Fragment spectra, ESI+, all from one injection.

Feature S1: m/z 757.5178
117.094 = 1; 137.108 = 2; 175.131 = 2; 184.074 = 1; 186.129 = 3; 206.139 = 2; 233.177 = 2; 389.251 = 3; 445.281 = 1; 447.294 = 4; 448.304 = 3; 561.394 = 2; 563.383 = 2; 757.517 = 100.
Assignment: Low-mass fragments fit 137.108 C8H13N2+. Formula: undetermined. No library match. Elutes at 8.3 min.

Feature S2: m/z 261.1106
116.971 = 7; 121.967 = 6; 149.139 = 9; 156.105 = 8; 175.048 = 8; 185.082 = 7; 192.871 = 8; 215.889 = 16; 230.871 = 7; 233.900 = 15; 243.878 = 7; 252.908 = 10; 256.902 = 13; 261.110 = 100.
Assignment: Low-mass fragments fit 149.139 C5H17N4O+. Formula: undetermined. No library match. Elutes at 7.6 min.

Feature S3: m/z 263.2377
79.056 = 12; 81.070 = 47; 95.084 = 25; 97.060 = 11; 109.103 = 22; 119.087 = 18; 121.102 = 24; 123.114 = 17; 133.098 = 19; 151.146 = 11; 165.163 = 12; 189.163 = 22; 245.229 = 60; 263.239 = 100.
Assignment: The ion is C18H31O+. Possibly formed in the source. Elutes at 6.9 min.

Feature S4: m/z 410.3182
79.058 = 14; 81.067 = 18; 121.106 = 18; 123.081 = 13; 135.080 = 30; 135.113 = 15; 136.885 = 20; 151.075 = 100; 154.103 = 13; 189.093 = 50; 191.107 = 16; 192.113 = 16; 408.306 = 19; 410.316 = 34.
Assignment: Low-mass fragments fit 135.113 C5H15N2O2+, 123.081 C8H11O+. Formula: undetermined. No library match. Elutes at 8.3 min.

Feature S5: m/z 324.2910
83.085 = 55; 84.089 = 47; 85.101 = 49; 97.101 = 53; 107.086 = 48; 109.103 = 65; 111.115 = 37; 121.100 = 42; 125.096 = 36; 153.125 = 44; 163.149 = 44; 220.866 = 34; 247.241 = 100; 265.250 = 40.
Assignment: The ion is C20H38NO2+. This scan alone may not settle the call. Elutes at 7.4 min.

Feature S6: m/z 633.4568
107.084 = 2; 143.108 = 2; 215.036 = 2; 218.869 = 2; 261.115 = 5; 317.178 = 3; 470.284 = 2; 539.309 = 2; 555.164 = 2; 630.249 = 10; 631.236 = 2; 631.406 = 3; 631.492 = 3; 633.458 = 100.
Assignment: Low-mass fragments fit 143.108 C8H15O2+. Formula: undetermined. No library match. Elutes at 6.6 min.

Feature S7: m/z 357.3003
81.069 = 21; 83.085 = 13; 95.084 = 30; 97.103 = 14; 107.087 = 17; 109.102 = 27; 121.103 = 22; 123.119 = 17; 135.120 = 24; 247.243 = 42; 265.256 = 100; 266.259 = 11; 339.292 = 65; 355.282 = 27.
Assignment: The ion is C21H41O4+. This scan alone may not settle the call. Elutes at 6.7 min.

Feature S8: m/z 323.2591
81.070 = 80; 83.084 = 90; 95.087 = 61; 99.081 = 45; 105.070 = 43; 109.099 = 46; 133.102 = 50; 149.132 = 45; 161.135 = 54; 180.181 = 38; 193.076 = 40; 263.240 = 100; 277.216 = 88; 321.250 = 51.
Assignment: The ion is C20H35O3+. Much of the strong signal is not assigned to this ion. Elutes at 6.8 min.

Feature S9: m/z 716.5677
144.058 = 7; 166.103 = 7; 252.270 = 31 "C17H34N+"; 264.269 = 100 "C18H34N+"; 265.273 = 19; 275.207 = 8; 282.289 = 15; 506.487 = 8; 518.504 = 26; 536.507 = 25 "C34H66NO3+"; 537.500 = 14; 698.555 = 26 "C40H76NO8+ (H2O lost)"; 699.553 = 11; 700.575 = 9.
Assignment: Ion C40H78NO9+, likely [M+H]+ of C40H77NO9; structure open. Class: Sphingolipids. Elutes at 8.6 min.

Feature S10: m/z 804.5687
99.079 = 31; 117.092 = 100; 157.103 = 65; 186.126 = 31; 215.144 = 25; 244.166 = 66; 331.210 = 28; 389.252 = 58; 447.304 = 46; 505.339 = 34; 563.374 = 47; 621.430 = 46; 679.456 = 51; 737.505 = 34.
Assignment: Low-mass fragments fit 117.092 C6H13O2+. Formula: undetermined. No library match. Elutes at 8.6 min.

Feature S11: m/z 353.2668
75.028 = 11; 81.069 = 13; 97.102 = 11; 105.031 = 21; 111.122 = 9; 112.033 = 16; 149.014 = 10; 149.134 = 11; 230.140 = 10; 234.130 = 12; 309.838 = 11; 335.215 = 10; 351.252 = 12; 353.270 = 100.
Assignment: Low-mass fragments fit 149.134 C11H17+, 97.102 C7H13+. Formula: undetermined. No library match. Elutes at 6.6 min.

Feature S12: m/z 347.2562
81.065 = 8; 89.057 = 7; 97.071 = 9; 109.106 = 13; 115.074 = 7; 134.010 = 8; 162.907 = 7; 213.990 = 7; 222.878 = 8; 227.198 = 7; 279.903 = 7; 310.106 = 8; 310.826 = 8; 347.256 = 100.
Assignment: Tentative composition C20H36NaO3+. This ion alone may not settle the call. Elutes at 7.1 min.

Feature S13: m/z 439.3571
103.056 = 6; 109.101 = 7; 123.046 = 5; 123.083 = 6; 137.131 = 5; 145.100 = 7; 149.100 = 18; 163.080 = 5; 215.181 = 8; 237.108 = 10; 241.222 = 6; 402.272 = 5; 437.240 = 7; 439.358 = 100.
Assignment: The ion is C30H47O2+. This scan alone may not settle the call. Elutes at 8.0 min.

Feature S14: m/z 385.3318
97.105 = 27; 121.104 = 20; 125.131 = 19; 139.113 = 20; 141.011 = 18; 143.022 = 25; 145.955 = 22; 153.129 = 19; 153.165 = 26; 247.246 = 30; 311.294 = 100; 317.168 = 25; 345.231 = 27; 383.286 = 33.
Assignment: Tentative composition C23H45O4+. Much of the strong signal is not assigned to this ion. Elutes at 8.4 min.

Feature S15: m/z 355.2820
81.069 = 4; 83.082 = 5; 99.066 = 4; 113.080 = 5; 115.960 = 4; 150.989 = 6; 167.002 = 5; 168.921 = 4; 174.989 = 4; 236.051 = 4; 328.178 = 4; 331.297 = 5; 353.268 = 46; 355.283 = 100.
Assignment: Low-mass fragments fit 99.066 C3H7N4+. Formula: undetermined. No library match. Elutes at 6.6 min.

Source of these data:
Source: Homo sapiens
Instrument: maXis
Study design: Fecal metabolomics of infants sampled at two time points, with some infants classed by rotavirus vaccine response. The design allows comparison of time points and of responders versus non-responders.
Recent antibiotic use: Never
Extract: ethanol extraction
Clinical group: rotavirus vaccine responder
Material: stool
Data set: CMI - UVA Fecal Metabolomics 10.11.2018
Tags: CMI, GNPS, Fecal, Metabolomics
